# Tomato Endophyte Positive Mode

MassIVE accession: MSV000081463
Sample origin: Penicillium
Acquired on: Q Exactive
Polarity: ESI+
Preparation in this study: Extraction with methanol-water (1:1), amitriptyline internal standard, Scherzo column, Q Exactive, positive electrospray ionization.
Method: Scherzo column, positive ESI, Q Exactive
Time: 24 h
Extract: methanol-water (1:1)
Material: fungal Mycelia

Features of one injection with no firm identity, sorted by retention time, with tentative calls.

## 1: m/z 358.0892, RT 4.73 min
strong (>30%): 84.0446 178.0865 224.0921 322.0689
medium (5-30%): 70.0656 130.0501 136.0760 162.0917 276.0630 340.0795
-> Tentative formulas, best first: C13H16N3O9+, score 0.64. If right, neutral C13H15N3O9, [M+H]+. Assuming C13H16N3O9+: peaks explained: 340.0795 C13H14N3O8+, 322.0689 C13H12N3O7+, 276.0630 C12H10N3O5+, 224.0921 C11H14NO4+, 178.0865 C10H12NO2+, 162.0917 C10H12NO+, 136.0760 C8H10NO+, 130.0501 C5H8NO3+, 84.0446 C4H6NO+, 70.0656 C4H8N+. Neutral losses: H2O to 340.0795, 2 H2O to 322.0689.

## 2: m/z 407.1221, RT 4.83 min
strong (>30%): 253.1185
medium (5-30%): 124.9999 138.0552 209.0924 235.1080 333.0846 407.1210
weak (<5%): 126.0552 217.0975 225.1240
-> Tentative formulas, best first: C15H24N2O9P+, score 0.44. By mass alone: 138.0552 C7H8NO2+.

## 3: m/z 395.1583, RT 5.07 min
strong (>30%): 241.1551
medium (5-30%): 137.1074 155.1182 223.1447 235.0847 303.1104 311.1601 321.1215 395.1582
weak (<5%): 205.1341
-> Tentative formulas, best first: C20H24N2NaO5+, score 0.54. If right, neutral C20H24N2O5, [M+Na]+. Assuming C20H24N2NaO5+: main product ions: 321.1215 C17H18N2NaO3+, 303.1104 C17H16N2NaO2+, 241.1551 C12H21N2O3+, 235.0847 C13H12N2NaO+, 223.1447 C12H19N2O2+, 155.1182 C8H15N2O+, 137.1074 C8H13N2+.

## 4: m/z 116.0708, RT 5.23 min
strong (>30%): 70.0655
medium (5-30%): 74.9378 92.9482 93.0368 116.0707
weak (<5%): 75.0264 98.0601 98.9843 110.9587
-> Likely Proline, O=C(O)C1CCCN1 or a close isomer (C5H9NO2, [M+H]+). Likely class: Carboxylic acids and derivatives.
Chance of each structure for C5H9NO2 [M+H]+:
  Proline, O=C(O)C1CCCN1: 0.48
  something else: 0.52
Annotated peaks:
  70.0655 C4H8N+
  116.0707 C5H10NO2+ (precursor)

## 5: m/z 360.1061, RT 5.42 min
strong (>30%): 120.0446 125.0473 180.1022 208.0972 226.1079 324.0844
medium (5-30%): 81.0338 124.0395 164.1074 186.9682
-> Tentative formulas, best first: C16H19NNaO7+, score 0.46. Neutral losses: 2 H2O to 324.0844. By mass alone: 164.1074 C10H14NO+, 124.0395 C6H6NO2+, 81.0338 C5H5O+.

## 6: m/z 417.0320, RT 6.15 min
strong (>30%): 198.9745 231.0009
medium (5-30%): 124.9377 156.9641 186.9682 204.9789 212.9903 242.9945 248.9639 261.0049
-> Tentative formulas, best first: C17H13N4O5S2+, score 0.20.

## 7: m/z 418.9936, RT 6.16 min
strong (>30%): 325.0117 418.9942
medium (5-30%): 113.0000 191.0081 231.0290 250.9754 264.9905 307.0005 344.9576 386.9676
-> Neutral losses: CH4O to 386.9676.

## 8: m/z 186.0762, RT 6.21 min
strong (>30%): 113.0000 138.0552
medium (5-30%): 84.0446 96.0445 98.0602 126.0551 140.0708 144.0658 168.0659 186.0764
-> Likely formula C8H15NO6 ([M+H-2H2O]+, ion C8H12NO4+).
Chance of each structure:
  N-acetylglucosamine, CC(=O)NC1C(O)OC(CO)C(O)C1O as [M+H-2H2O]+: 0.23
  N-Acetyl-D-Mannosamine, CC(=O)NC(C=O)C(O)C(O)C(O)CO as [M+H-2H2O]+: 0.18
  CC(=O)NC1C2OCC(O2)C(O)C1O as [M+H-H2O]+: 0.06
  2-Acetamidoglucal, CC(=O)NC1=COC(CO)C(O)C1O as [M+H-H2O]+: 0.03
  something else: 0.50
Annotated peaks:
  84.0446 C4H6NO+
  96.0445 C5H6NO+
  98.0602 C5H8NO+
  126.0551 C6H8NO2+
  138.0552 C7H8NO2+
  140.0708 C7H10NO2+
  144.0658 C6H10NO3+
  168.0659 C8H10NO3+
  186.0764 C8H12NO4+ (precursor)

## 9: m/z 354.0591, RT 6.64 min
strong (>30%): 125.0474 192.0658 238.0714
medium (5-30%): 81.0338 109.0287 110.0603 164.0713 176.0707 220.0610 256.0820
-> Tentative formulas, best first: C16H13NNaO7+, score 0.22; C13H17KNO8+, score 0.16. Neutral losses: H3PO4 to 256.0820. By mass alone: 110.0603 C6H8NO+, 109.0287 C6H5O2+, 81.0338 C5H5O+.

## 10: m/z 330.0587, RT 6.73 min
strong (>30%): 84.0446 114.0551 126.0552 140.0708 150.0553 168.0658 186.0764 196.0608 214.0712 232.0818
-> Likely formula C9H16NO10P ([M+H]+, ion C9H17NO10P+). Likely class: Carboxylic acids and derivatives.
Chance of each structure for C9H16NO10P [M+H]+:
  CC(OP(=O)(O)O)C(NC(CCC(=O)O)C(=O)O)C(=O)O: 0.19
  O=C(O)CCC(NCC(=O)C(O)COP(=O)(O)O)C(=O)O (in silico): 0.06
  something else: 0.75
Annotated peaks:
  84.0446 C4H6NO+
  114.0551 C5H8NO2+
  126.0552 C6H8NO2+
  140.0708 C7H10NO2+
  150.0553 C8H8NO2+
  168.0658 C8H10NO3+
  186.0764 C8H12NO4+
  232.0818 C9H14NO6+

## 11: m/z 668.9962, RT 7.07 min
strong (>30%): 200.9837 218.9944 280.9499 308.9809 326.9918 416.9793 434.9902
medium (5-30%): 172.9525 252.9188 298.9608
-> Reads as inorganic or metal-containing ion.

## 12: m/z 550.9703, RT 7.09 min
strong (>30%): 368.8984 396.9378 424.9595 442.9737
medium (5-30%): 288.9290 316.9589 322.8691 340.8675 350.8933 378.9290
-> Reads as inorganic or metal-containing ion.

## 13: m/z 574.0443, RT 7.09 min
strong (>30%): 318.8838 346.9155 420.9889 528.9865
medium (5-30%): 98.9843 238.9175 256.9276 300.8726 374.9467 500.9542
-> Reads as inorganic or metal-containing ion.

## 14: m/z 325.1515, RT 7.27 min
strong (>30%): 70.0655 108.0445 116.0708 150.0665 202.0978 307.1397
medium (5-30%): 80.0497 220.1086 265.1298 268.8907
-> Tentative composition C14H21N4O5+.
Annotated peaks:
  70.0655 C4H8N+
  80.0497 C5H6N+
  108.0445 C6H6NO+
  116.0708 C5H10NO2+
  150.0665 C7H8N3O+
  202.0978 C11H12N3O+
  220.1086 C11H14N3O2+
  265.1298 C12H17N4O3+
  307.1397 C14H19N4O4+

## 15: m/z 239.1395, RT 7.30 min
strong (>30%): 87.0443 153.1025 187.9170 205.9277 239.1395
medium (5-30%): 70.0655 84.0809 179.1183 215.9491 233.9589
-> Tentative composition C12H19N2O3+. This spectrum alone may not be enough to confirm it.

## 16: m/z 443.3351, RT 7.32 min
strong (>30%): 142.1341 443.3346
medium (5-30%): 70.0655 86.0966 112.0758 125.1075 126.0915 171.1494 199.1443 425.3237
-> Tentative formulas, best first: C21H43N6O4+, score 0.84. If right, neutral C21H42N6O4, [M+H]+. Assuming C21H43N6O4+: fragment formulas: 425.3237 C21H41N6O3+, 199.1443 C10H19N2O2+, 171.1494 C9H19N2O+, 142.1341 C7H16N3+, 126.0915 C7H12NO+, 125.1075 C7H13N2+, 112.0758 C6H10NO+, 86.0966 C5H12N+, 70.0655 C4H8N+. Neutral losses: H2O to 425.3237.

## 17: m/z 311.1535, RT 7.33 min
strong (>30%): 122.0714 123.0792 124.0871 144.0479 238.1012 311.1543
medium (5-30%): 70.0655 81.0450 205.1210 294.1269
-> Tentative formulas, best first: C14H23N4O2S+, score 0.90. If right, neutral C14H22N4O2S, [M+H]+. Assuming C14H23N4O2S+: assigned ions: 294.1269 C14H20N3O2S+, 238.1012 C11H16N3OS+, 144.0479 C6H10NOS+, 124.0871 C6H10N3+, 122.0714 C6H8N3+, 81.0450 C4H5N2+, 70.0655 C4H8N+. Neutral losses: NH3 to 294.1269.

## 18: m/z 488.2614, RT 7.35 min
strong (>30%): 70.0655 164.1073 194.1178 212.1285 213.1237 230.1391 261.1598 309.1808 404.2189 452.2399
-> Likely formula C22H37N3O9 ([M+H]+, ion C22H38N3O9+).
Chance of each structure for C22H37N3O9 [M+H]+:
  CC(C)CC(NCC(=O)C(O)C(O)C(O)CO)C(=O)N1CCCC1C(=O)N1CCCC1C(=O)O (in silico): 0.09
  CCC(C)C(NCC(=O)C(O)C(O)C(O)CO)C(=O)N1CCCC1C(=O)N1CCCC1C(=O)O (in silico): 0.05
  something else: 0.86
Annotated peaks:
  70.0655 C4H8N+
  164.1073 C10H14NO+
  194.1178 C11H16NO2+
  212.1285 C11H18NO3+
  213.1237 C10H17N2O3+
  230.1391 C11H20NO4+
  261.1598 C15H21N2O2+
  309.1808 C16H25N2O4+
  404.2189 C21H30N3O5+
  452.2399 C22H34N3O7+

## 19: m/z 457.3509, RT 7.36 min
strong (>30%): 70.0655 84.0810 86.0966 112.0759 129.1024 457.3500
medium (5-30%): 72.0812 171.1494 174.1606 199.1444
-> By mass alone: 174.1606 C8H20N3O+, 171.1494 C9H19N2O+, 129.1024 C6H13N2O+, 112.0759 C6H10NO+, 86.0966 C5H12N+, 84.0810 C5H10N+, 72.0812 C4H10N+, 70.0655 C4H8N+. Possible markers: 86.0966 (leucine or isoleucine immonium), 84.0810 (lysine or pipecolate immonium), 70.0655 (proline immonium).

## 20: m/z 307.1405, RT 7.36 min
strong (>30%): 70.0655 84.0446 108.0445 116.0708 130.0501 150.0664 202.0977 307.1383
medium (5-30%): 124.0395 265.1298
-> Tentative formulas, best first: C14H19N4O4+, score 0.90. If right, neutral C14H18N4O4, [M+H]+. Assuming C14H19N4O4+: fragments: 265.1298 C12H17N4O3+, 202.0977 C11H12N3O+, 150.0664 C7H8N3O+, 130.0501 C5H8NO3+, 124.0395 C6H6NO2+, 116.0708 C5H10NO2+, 108.0445 C6H6NO+, 84.0446 C4H6NO+, 70.0655 C4H8N+. Neutral losses: C2H2O to 265.1298.

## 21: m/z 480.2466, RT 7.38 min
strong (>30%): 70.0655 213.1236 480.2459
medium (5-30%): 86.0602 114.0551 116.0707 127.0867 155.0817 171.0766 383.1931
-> Tentative composition C22H34N5O7+. Another ion of the same compound would help confirm this.
Annotated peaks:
  70.0655 C4H8N+
  86.0602 C4H8NO+
  114.0551 C5H8NO2+
  116.0707 C5H10NO2+
  127.0867 C6H11N2O+
  155.0817 C7H11N2O2+
  171.0766 C7H11N2O3+
  213.1236 C10H17N2O3+
  383.1931 C17H27N4O6+
  480.2459 C22H34N5O7+ (precursor)

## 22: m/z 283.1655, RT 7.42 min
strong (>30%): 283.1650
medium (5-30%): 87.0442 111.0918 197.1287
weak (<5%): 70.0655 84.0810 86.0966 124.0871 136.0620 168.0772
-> Tentative composition C14H23N2O4+.
Annotated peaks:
  70.0655 C4H8N+
  84.0810 C5H10N+
  87.0442 C4H7O2+
  111.0918 C6H11N2+
  197.1287 C10H17N2O2+
  283.1650 C14H23N2O4+ (precursor)

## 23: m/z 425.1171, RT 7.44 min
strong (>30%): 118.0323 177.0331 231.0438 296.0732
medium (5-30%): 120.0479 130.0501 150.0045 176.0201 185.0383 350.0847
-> Neutral losses: C2H5NO2 to 350.0847. By mass alone: 130.0501 C5H8NO3+.

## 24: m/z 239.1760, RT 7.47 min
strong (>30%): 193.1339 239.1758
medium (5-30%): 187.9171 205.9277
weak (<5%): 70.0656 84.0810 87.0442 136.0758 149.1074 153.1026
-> Tentative composition C13H23N2O2+.
Annotated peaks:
  70.0656 C4H8N+
  84.0810 C5H10N+
  87.0442 C4H7O2+
  136.0758 C8H10NO+
  149.1074 C9H13N2+
  153.1026 C8H13N2O+
  193.1339 C11H17N2O+
  239.1758 C13H23N2O2+ (precursor)

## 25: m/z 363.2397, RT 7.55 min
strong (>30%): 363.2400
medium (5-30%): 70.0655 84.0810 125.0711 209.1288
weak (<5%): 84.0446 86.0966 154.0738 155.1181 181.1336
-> Tentative formulas, best first: C19H31N4O3+, score 0.59. If right, neutral C19H30N4O3, [M+H]+. Assuming C19H31N4O3+: assigned ions: 209.1288 C11H17N2O2+, 181.1336 C10H17N2O+, 155.1181 C8H15N2O+, 125.0711 C6H9N2O+, 86.0966 C5H12N+, 84.0810 C5H10N+, 84.0446 C4H6NO+, 70.0655 C4H8N+.

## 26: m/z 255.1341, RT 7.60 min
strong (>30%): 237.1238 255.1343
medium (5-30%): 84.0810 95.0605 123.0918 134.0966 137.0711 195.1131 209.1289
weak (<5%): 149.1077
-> Tentative composition C12H19N2O4+. This spectrum alone may not be enough to confirm it.
Annotated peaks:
  84.0810 C5H10N+
  95.0605 C5H7N2+
  123.0918 C7H11N2+
  134.0966 C9H12N+
  137.0711 C7H9N2O+
  149.1077 C9H13N2+
  195.1131 C10H15N2O2+
  209.1289 C11H17N2O2+
  237.1238 C12H17N2O3+
  255.1343 C12H19N2O4+ (precursor)

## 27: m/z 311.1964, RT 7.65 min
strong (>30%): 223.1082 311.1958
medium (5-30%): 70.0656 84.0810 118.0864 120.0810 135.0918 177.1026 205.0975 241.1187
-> Tentative composition C16H27N2O4+. This spectrum alone may not be enough to confirm it.
Annotated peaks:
  70.0656 C4H8N+
  84.0810 C5H10N+
  118.0864 C5H12NO2+
  120.0810 C8H10N+
  135.0918 C8H11N2+
  177.1026 C10H13N2O+
  223.1082 C11H15N2O3+
  241.1187 C11H17N2O4+
  311.1958 C16H27N2O4+ (precursor)

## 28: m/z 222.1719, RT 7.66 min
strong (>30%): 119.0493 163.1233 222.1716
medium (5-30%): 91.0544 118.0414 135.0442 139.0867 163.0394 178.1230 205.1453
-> Likely formula C11H19N5 ([M+H]+, ion C11H20N5+).
Annotated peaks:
  91.0544 C7H7+
  163.1233 C10H15N2+
  205.1453 C11H17N4+
  222.1716 C11H20N5+ (precursor)

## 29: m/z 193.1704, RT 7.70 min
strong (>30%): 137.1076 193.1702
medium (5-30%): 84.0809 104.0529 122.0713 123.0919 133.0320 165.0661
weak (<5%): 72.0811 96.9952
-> Likely formula C12H20N2 ([M+H]+, ion C12H21N2+).
Annotated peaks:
  84.0809 C5H10N+
  123.0919 C7H11N2+
  137.1076 C8H13N2+
  193.1702 C12H21N2+ (precursor)

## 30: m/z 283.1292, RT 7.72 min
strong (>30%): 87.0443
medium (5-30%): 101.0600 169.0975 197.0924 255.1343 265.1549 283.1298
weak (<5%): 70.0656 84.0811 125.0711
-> Likely formula C13H18N2O5 ([M+H]+, ion C13H19N2O5+).
Annotated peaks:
  87.0443 C4H7O2+
  101.0600 C5H9O2+
  169.0975 C8H13N2O2+
  197.0924 C9H13N2O3+
  255.1343 C12H19N2O4+
  283.1298 C13H19N2O5+ (precursor)

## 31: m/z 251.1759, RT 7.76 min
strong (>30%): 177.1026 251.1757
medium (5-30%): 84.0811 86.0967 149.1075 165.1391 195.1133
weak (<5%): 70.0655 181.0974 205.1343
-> Tentative composition C14H23N2O2+.
Annotated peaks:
  70.0655 C4H8N+
  84.0811 C5H10N+
  86.0967 C5H12N+
  149.1075 C9H13N2+
  165.1391 C10H17N2+
  177.1026 C10H13N2O+
  181.0974 C9H13N2O2+
  195.1133 C10H15N2O2+
  205.1343 C12H17N2O+
  251.1757 C14H23N2O2+ (precursor)

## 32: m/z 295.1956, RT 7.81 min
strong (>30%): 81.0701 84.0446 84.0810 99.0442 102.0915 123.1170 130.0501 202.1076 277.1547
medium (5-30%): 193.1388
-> By mass alone: 123.1170 C9H15+, 84.0810 C5H10N+, 84.0446 C4H6NO+, 81.0701 C6H9+. Possible markers: 84.0810 (lysine or pipecolate immonium), 84.0446 (glutamate or glutamine fragment).

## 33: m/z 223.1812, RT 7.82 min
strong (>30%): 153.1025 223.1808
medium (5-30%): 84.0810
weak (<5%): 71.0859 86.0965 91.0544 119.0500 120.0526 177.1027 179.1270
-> Tentative formulas, best first: C13H23N2O+, score 0.26. By mass alone: 153.1025 C8H13N2O+, 91.0544 C7H7+, 86.0965 C5H12N+, 84.0810 C5H10N+, 71.0859 C5H11+. Possible markers: 84.0810 (lysine or pipecolate immonium).

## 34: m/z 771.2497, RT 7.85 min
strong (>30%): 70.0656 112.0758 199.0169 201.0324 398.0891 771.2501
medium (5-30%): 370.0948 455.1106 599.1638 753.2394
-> Neutral losses: H2O to 753.2394. By mass alone: 112.0758 C6H10NO+, 70.0656 C4H8N+. Possible markers: 70.0656 (proline immonium).
